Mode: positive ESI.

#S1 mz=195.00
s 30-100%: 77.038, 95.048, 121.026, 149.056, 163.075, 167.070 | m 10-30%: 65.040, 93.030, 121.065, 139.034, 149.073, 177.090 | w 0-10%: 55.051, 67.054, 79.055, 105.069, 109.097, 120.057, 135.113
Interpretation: Unassigned. Retention time: 14.3 min.

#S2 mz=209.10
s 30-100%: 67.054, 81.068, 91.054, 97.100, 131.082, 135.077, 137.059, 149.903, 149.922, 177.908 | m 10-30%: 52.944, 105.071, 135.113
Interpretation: Small ions: 135.113 C5H15N2O2+, 91.054 C7H7+, 67.054 C5H7+. Possible markers: 91.054 (benzyl or tropylium). Retention time: 14.3 min.

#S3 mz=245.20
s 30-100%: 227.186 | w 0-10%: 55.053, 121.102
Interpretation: Reads as inorganic or metal-containing ion. This scan alone may not settle the call. Confidence 0.78. Retention time: 14.3 min.

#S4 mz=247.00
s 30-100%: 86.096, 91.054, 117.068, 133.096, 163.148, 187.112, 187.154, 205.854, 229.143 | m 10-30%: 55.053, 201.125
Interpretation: Reads as inorganic or metal-containing ion. This scan alone may not settle the call. Confidence 0.78. Retention time: 14.3 min.

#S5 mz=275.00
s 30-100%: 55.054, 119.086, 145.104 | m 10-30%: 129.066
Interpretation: Reads as inorganic or metal-containing ion. This scan alone may not settle the call. Confidence 0.78. Retention time: 14.3 min.

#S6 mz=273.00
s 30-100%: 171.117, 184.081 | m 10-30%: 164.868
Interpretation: Reads as inorganic or metal-containing ion. This scan alone may not settle the call. Confidence 0.78. Retention time: 14.3 min.

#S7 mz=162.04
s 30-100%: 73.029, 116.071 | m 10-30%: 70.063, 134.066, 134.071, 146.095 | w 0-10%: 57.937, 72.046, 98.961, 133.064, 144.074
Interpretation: Small ions: 73.029 C3H5O2+. Retention time: 14.3 min.

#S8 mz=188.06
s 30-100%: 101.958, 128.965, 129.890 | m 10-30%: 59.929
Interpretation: Reads as inorganic or metal-containing ion. This scan alone may not settle the call. Confidence 0.78. Retention time: 14.3 min.

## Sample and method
Source: Mus musculus
Acquired on: ABI Sciex 5600 TripleTOF
Material: serum
Treatment: none (chow diet)
Genotype: Ahr heterozygous (Ahr+/-)
This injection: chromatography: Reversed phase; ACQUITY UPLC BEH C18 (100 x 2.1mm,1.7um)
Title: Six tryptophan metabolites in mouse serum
